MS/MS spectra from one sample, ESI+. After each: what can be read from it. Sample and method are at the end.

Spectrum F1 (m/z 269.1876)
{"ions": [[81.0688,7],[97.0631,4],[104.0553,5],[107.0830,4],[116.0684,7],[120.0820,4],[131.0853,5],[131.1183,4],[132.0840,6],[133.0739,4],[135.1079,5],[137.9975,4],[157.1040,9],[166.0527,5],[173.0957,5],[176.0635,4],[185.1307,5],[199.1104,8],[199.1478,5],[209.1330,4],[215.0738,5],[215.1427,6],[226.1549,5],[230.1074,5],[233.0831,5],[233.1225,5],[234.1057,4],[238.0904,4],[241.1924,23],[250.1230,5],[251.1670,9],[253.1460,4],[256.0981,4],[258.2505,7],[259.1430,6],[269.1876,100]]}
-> Mass differences fit CO to 241.1924. tR 3.0 min.

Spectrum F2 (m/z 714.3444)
{"ions": [[120.0795,42,"C8H10N+"],[121.0830,7],[136.0757,38,"C8H10NO+"],[137.0788,9],[142.1211,7,"C8H16NO+"],[157.1298,7],[166.0866,19,"C9H12NO2+"],[177.0996,7],[182.1177,6,"C10H16NO2+"],[183.1204,7],[187.1428,42,"C9H19N2O2+"],[193.0934,7,"C5H13N4O4+"],[205.0938,13],[206.0954,7,"C15H12N+"],[215.1378,28,"C10H19N2O3+"],[221.0930,9],[229.1514,8,"C11H21N2O3+"],[244.1642,8,"C11H22N3O3+"],[249.1569,7],[280.1259,20],[291.1670,18],[293.1840,7,"C16H25N2O3+"],[319.1385,8],[321.1241,6],[368.1610,9],[371.1691,7],[378.2021,10],[389.1591,6],[435.2217,8],[500.2056,10],[564.2673,8],[643.8300,6],[710.8673,8],[711.4117,9],[712.3566,8],[714.3440,100,"precursor"]]}
-> Tentative composition C34H48N7O10+. A better scan would help confirm this. (p = 0.73). tR 3.0 min.

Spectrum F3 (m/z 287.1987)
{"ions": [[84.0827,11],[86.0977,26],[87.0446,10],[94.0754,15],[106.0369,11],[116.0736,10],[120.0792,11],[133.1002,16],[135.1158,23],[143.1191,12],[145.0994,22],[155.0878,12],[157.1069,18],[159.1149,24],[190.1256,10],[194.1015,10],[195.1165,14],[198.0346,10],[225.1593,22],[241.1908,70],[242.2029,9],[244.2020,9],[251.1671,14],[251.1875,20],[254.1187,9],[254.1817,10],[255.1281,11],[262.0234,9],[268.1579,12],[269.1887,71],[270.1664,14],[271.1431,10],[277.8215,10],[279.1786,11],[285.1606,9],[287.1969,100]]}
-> Mass differences fit H2O to 269.1887. By mass alone: 143.1191 C7H15N2O+, 87.0446 C4H7O2+, 86.0977 C5H12N+. tR 3.0 min.

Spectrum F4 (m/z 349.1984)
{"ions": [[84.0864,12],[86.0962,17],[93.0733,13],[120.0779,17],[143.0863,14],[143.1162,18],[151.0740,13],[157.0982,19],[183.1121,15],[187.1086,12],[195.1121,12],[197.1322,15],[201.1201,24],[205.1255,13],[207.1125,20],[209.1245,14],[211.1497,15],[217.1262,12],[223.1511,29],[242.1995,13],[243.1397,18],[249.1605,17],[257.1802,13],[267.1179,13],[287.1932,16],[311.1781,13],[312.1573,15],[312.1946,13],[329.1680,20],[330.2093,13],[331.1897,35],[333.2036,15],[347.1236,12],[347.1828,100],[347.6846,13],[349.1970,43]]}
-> Mass differences fit H2O to 331.1897. By mass alone: 86.0962 C5H12N+. tR 3.0 min.

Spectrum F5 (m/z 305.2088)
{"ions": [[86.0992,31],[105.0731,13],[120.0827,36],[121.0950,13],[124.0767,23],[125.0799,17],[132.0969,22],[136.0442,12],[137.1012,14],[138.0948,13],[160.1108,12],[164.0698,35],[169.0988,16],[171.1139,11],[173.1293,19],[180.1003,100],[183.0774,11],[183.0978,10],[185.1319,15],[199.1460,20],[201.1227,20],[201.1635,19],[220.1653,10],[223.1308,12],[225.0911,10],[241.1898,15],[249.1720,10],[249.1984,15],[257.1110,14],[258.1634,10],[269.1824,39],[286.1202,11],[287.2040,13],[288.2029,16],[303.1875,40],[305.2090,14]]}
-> Unknown. tR 3.0 min.

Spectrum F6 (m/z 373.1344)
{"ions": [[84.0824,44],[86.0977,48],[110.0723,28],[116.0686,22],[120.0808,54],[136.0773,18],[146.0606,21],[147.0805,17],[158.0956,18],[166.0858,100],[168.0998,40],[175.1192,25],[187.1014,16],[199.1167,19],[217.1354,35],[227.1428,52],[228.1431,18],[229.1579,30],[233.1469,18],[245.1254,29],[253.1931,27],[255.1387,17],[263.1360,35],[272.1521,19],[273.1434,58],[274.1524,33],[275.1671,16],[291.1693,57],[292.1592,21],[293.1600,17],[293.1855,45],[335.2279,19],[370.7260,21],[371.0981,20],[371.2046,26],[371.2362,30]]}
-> By mass alone: 116.0686 C5H10NO2+, 86.0977 C5H12N+. tR 3.1 min.

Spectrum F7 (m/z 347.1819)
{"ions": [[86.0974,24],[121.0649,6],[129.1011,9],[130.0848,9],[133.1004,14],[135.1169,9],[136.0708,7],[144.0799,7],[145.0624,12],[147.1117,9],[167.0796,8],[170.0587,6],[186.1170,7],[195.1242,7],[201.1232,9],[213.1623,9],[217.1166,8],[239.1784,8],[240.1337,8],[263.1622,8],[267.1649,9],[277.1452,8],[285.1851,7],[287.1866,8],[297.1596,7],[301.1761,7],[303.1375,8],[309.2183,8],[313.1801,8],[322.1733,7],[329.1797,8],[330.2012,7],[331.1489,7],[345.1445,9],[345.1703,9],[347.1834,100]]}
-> Mass differences fit CH2O2 to 301.1761, C6H10O4 to 201.1232. By mass alone: 135.1169 C10H15+, 86.0974 C5H12N+. tR 3.0 min.

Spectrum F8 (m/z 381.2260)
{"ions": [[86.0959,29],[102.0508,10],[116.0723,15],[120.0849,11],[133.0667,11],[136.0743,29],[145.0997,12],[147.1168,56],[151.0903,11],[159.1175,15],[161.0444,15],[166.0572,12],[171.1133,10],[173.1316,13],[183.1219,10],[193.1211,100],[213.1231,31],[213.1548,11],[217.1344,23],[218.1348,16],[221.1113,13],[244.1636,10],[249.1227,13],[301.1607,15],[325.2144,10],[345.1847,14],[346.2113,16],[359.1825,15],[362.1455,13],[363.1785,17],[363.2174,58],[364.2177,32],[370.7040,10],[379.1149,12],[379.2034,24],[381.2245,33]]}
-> Mass differences fit H2O to 363.2174. By mass alone: 86.0959 C5H12N+. Formula candidates: C22H29N4O2+ (score 0.31, explains 73%). tR 3.0 min.

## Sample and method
Sample origin: Mus musculus
MS platform: maXis
Preparation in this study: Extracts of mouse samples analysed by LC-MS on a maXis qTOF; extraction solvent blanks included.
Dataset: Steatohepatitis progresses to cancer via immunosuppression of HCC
Tags: HCC, NAFLD, NASH
